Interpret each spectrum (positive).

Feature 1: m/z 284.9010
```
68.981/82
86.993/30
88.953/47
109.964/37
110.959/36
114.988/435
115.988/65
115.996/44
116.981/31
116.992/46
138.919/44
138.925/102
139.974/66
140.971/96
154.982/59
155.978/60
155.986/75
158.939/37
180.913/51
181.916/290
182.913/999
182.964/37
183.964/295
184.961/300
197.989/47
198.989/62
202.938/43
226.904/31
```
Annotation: Likely inorganic or metal-containing ion. Estimated probability 0.80. RT 22 s.

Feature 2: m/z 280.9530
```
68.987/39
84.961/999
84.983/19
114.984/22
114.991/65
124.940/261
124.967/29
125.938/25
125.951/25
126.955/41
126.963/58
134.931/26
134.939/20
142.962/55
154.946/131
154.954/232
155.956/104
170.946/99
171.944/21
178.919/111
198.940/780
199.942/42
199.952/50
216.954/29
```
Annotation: Likely inorganic or metal-containing ion. Estimated probability 0.65. RT 24 s.

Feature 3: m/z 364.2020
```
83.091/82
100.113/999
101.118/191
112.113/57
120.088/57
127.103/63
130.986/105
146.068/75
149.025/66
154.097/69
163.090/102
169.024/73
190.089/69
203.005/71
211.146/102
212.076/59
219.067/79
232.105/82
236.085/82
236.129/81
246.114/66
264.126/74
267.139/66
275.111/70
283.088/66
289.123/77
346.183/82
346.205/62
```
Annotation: Best ion formula, uncertain: C22H26N3O2+. Estimated probability 0.57. RT 211 s.
Peaks:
- 100.113 C6H14N+
- 112.113 C7H14N+
- 154.097 C7H12N3O+
- 211.146 C11H19N2O2+
- 267.139 C18H19O2+ (loss of C4H7N3)
- 289.123 C20H17O2+ (loss of C2H9N3)

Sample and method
Source given for the study: cover crops
Study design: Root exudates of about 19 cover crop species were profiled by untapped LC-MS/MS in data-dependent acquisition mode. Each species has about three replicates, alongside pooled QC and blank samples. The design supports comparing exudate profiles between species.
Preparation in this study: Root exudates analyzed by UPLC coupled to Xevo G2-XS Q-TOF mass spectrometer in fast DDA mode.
Material: root exudate
Project: CoverCrop RootExudates LCMS/MS DDA
